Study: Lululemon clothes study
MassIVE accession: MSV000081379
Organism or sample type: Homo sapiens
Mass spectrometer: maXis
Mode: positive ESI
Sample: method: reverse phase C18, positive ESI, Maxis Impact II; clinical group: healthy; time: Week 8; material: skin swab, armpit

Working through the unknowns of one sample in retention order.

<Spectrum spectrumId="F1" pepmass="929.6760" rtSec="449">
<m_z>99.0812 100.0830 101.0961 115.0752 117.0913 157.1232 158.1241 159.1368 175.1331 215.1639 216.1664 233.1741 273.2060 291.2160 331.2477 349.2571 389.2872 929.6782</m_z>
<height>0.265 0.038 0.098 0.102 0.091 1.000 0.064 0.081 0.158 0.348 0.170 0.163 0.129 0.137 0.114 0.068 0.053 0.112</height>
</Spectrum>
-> Best ion formula, uncertain: C48H97O16+. Estimated probability 0.82.
Assigned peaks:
- 99.0812: C6H11O+
- 101.0961: C6H13O+
- 115.0752: C6H11O2+
- 117.0913: C6H13O2+
- 157.1232: C9H17O2+
- 159.1368: C9H19O2+
- 175.1331: C9H19O3+
- 215.1639: C12H23O3+
- 233.1741: C12H25O4+
- 273.2060: C15H29O4+
- 291.2160: C15H31O5+
- 331.2477: C18H35O5+
- 349.2571: C18H37O6+
- 929.6782: precursor

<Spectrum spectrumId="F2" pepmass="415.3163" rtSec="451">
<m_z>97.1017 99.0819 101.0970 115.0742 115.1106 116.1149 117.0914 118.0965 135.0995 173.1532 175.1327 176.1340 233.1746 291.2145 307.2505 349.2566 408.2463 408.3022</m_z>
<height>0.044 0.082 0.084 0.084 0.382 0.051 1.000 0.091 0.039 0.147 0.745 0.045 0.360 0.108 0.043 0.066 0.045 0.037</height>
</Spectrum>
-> Ranked ion formulas (unconfirmed): C22H43N2O5+, score 0.35. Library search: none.

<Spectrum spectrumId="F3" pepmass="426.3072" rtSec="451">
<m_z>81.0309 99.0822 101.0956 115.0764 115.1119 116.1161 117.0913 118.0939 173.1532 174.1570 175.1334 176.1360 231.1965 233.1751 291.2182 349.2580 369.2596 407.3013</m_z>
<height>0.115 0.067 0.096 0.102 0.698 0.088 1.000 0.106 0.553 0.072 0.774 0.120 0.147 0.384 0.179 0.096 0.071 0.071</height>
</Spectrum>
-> Best ion formula, uncertain: C20H44NO8+. Estimated probability 0.82.
Assigned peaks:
- 99.0822: C6H11O+
- 101.0956: C6H13O+
- 115.0764: C6H11O2+
- 115.1119: C7H15O+
- 117.0913: C6H13O2+
- 173.1532: C10H21O2+
- 175.1334: C9H19O3+
- 231.1965: C13H27O3+
- 233.1751: C12H25O4+
- 291.2182: C15H31O5+
- 349.2580: C18H37O6+ loss of C2H7NO2

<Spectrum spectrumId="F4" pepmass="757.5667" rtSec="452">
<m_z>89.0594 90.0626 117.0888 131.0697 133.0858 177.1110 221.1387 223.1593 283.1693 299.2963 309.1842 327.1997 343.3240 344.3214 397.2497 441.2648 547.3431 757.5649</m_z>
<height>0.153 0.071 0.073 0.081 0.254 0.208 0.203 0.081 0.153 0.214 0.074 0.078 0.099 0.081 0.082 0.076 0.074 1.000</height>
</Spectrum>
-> Best ion formula, uncertain: C39H81O13+. Estimated probability 0.57.
Assigned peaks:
- 89.0594: C4H9O2+
- 131.0697: C6H11O3+
- 133.0858: C6H13O3+
- 177.1110: C8H17O4+
- 221.1387: C10H21O5+
- 283.1693: C19H23O2+
- 299.2963: C19H39O2+
- 309.1842: C21H25O2+
- 327.1997: C14H31O8+
- 343.3240: C21H43O3+
- 441.2648: C20H41O10+
- 757.5649: precursor
Ranked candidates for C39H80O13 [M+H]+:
- CCCCCCCCCCCCCCCOCCOCCOCCOCCOCCOCCOCCOCCOCCOCCOCCOCCO (19%)
- CCCCCCCCCCCCCOCCCCOCCOCCOCCOCCOCCOCCOCCOCCOCCOCCOCCO (5%)
- CCCCCCCCCCCCCOCCC(C)OCCOCCOCCOCCOCCOCCOCCOCCOCCOCCOCCO (4%)
- CCCCCCCCCCCCCOCC(CC)OCCOCCOCCOCCOCCOCCOCCOCCOCCOCCOCCO (3%)
- CCCCCCCCCCCCCOC(C)C(C)OCCOCCOCCOCCOCCOCCOCCOCCOCCOCCOCCO (3%)
- other (66%)

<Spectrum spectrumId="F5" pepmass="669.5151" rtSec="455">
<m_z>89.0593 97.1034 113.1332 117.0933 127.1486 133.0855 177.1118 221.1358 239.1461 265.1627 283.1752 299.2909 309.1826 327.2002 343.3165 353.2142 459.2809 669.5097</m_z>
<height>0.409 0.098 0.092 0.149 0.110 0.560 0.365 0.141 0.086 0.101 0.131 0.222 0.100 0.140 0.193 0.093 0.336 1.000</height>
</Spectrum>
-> Best ion formula, uncertain: C35H73O11+. Estimated probability 0.64.
Assigned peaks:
- 89.0593: C4H9O2+
- 113.1332: C8H17+
- 127.1486: C9H19+
- 133.0855: C6H13O3+
- 177.1118: C8H17O4+
- 265.1627: C12H25O6+
- 283.1752: C12H27O7+
- 309.1826: C21H25O2+
- 327.2002: C14H31O8+
- 459.2809: C20H43O11+
- 669.5097: precursor
Ranked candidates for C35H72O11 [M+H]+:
- CCCCCCCCCCCCCCCOCCOCCOCCOCCOCCOCCOCCOCCOCCOCCO (38%)
- other (62%)

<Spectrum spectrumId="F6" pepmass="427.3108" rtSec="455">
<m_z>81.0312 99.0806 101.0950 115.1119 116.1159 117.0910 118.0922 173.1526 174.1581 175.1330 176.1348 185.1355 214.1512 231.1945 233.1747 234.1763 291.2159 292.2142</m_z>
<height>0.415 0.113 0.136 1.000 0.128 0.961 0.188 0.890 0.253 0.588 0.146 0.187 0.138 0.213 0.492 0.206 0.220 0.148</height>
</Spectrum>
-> Best ion formula, uncertain: C20H44NO8+. The selected precursor is its M+1 isotope peak. Estimated probability 0.79.

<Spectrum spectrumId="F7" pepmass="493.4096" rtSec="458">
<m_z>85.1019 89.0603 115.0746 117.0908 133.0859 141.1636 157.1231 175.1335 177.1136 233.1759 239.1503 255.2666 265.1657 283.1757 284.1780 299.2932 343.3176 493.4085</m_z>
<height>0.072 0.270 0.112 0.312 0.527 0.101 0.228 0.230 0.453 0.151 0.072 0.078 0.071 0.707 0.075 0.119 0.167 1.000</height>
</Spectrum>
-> Tentatively CCCCCCCCCCCCCCCOCCOCCOCCOCCOCCOCCO or a related isomer (C27H56O7, [M+H]+). Estimated probability 0.56.
Assigned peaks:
- 85.1019: C6H13+
- 115.0746: C6H11O2+
- 117.0908: C6H13O2+
- 141.1636: C10H21+
- 157.1231: C9H17O2+
- 175.1335: C9H19O3+
- 233.1759: C12H25O4+
- 239.1503: C10H23O6+
- 255.2666: C17H35O+
- 265.1657: C12H25O6+
- 283.1757: C12H27O7+
- 299.2932: C19H39O2+
- 343.3176: C21H43O3+
- 493.4085: precursor
Ranked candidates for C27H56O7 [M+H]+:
- CCCCCCCCCCCCCCCOCCOCCOCCOCCOCCOCCO (56%)
- CC(C)CCCC(C)CCCC(C)CCOCCOCCOCCOCCOCCOCCO (5%)
- other (39%)

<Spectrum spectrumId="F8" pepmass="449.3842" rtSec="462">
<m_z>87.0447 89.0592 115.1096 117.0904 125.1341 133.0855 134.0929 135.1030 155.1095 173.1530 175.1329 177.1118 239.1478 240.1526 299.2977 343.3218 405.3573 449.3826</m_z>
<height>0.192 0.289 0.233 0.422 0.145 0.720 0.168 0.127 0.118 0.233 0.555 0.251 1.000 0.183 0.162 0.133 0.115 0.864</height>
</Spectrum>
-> C25H53O6+; most likely C25H52O6 as [M+H]+. No structure assigned. A better scan would help confirm this. Estimated probability 0.78.
Assigned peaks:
- 87.0447: C4H7O2+
- 117.0904: C6H13O2+
- 125.1341: C9H17+
- 135.1030: C6H15O3+
- 173.1530: C10H21O2+
- 175.1329: C9H19O3+
- 239.1478: C10H23O6+
- 299.2977: C19H39O2+
- 343.3218: C21H43O3+
- 405.3573: C23H49O5+ loss of C2H4O
- 449.3826: precursor
Ranked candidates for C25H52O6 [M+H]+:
- CCCCCCCCCCCCCCCOCCOCCOCCOCCOCCO (28%)
- CCCCCCCCCCOCCOCCOCCOCCOCCOCCCCC (7%)
- CCCCCCCCOCCOCCOCCOCCOCCOCCCCCCC (6%)
- CCCCCCCCCCOCCOCCOCCOCCOCCOCC(C)CC (3%)
- other (56%)

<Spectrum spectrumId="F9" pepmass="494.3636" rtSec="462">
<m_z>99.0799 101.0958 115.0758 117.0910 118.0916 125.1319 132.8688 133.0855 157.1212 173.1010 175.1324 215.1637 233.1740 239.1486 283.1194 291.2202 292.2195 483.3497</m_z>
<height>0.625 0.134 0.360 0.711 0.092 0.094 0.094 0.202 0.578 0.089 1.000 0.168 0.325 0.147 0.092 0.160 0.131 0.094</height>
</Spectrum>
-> By mass alone: 125.1319 C9H17+. No formula scored well. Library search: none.

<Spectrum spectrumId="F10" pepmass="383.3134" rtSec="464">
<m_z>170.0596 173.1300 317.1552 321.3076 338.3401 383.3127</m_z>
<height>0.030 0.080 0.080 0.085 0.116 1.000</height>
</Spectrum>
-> Best ion formula, uncertain: C21H44NaO4+. Another ion of the same compound would help confirm this.

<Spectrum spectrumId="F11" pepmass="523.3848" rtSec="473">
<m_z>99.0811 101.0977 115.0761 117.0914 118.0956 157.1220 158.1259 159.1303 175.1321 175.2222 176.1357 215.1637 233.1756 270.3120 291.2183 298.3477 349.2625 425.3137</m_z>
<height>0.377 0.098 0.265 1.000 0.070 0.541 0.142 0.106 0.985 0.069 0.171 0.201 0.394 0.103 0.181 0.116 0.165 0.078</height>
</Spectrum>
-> C27H55O9+; most likely C27H54O9 as [M+H]+. No structure assigned. Likely class: Organooxygen compounds. Estimated probability 0.84.
Assigned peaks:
- 99.0811: C6H11O+
- 101.0977: C6H13O+
- 115.0761: C6H11O2+
- 117.0914: C6H13O2+
- 157.1220: C9H17O2+
- 175.1321: C9H19O3+
- 215.1637: C12H23O3+
- 233.1756: C12H25O4+
- 291.2183: C15H31O5+
- 349.2625: C18H37O6+
- 425.3137: C21H45O8+ loss of C6H10O

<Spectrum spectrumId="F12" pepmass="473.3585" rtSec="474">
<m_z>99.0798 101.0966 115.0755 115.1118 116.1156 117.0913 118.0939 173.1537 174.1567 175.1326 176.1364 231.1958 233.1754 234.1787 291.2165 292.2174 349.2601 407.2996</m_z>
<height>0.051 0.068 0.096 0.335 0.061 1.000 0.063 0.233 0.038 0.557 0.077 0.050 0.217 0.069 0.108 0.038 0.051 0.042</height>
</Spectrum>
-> Ranked ion formulas (unconfirmed): C25H49N2O6+, score 0.17. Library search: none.

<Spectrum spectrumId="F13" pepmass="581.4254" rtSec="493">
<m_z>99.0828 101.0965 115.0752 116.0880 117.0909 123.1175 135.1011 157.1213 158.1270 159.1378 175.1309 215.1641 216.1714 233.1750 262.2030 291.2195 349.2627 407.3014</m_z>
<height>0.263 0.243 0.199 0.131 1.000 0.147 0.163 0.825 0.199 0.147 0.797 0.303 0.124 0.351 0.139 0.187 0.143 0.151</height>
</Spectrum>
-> C30H61O10+; most likely C30H60O10 as [M+H]+. No structure assigned. Estimated probability 0.84.
Assigned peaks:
- 101.0965: C6H13O+
- 115.0752: C6H11O2+
- 117.0909: C6H13O2+
- 123.1175: C9H15+
- 135.1011: C6H15O3+
- 157.1213: C9H17O2+
- 159.1378: C9H19O2+
- 175.1309: C9H19O3+
- 215.1641: C12H23O3+
- 233.1750: C12H25O4+
- 291.2195: C15H31O5+
- 349.2627: C18H37O6+
- 407.3014: C21H43O7+
Ranked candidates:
- PPG (10), CC(O)COC(C)COC(C)COC(C)COC(C)COC(C)COC(C)COC(C)COC(C)COC(C)CO as [M+H-H2O]+ (8%)
- 1,5,9,13,17,21,25,29,33,37-decaoxacyclotetracontane, C1COCCCOCCCOCCCOCCCOCCCOCCCOCCCOCCCOCCCOC1 as [M+H]+ (3%)
- other (89%)

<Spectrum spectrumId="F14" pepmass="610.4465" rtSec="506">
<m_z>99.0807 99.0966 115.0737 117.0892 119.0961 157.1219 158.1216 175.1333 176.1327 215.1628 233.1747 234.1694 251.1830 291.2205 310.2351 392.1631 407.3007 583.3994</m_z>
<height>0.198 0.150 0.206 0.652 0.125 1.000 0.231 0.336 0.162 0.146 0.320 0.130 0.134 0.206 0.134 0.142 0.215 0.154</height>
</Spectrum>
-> Ranked ion formulas (unconfirmed): C31H65NO8P+, score 0.15. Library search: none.

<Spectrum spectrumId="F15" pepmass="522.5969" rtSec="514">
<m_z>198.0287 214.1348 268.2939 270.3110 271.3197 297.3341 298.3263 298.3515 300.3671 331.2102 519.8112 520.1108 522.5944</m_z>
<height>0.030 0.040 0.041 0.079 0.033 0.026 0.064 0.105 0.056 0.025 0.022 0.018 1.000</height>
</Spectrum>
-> Best ion formula, uncertain: C36H76N+. A better scan would help confirm this.

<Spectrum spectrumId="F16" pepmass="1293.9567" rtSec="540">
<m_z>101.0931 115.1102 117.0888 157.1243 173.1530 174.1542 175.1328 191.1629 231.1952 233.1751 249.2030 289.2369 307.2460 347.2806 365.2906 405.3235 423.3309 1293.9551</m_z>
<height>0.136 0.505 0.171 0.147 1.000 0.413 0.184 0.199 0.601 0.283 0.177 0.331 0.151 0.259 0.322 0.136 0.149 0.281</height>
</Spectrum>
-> No formula scored well. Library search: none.

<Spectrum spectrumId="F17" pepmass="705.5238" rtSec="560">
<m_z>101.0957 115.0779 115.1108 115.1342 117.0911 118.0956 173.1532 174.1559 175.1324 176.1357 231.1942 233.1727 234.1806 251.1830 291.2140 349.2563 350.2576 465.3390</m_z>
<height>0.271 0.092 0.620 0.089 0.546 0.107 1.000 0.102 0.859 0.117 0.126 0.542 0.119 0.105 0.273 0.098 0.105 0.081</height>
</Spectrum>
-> No formula scored well. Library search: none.

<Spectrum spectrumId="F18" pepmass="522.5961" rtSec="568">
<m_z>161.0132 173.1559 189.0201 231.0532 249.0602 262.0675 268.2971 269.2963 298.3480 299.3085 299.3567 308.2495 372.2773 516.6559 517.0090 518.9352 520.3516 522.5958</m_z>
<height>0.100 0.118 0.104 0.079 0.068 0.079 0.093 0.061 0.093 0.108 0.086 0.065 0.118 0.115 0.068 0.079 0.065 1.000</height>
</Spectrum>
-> Best ion formula, uncertain: C36H76N+. A better scan would help confirm this.

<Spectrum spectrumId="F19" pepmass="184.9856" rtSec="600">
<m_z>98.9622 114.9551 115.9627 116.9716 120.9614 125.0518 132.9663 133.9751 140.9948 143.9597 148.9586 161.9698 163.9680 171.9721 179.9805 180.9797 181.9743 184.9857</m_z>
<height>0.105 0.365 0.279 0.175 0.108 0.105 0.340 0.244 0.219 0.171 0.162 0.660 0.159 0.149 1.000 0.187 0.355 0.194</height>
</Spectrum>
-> Likely inorganic or metal-containing ion. A better scan would help confirm this. Estimated probability 0.78.

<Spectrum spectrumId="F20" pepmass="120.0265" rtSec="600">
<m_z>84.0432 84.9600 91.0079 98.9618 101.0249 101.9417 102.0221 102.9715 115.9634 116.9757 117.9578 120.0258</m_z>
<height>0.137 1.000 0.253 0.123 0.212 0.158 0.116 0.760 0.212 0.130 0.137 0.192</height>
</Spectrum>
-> Likely inorganic or metal-containing ion. Estimated probability 0.80.

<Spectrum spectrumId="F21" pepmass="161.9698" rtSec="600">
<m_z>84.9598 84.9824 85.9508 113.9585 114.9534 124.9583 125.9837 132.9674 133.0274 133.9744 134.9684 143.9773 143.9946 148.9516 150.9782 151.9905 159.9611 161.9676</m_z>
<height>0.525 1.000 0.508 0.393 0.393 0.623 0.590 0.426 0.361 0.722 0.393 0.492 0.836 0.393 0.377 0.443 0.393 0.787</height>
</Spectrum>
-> Likely inorganic or metal-containing ion. A better scan would help confirm this. Estimated probability 0.78.
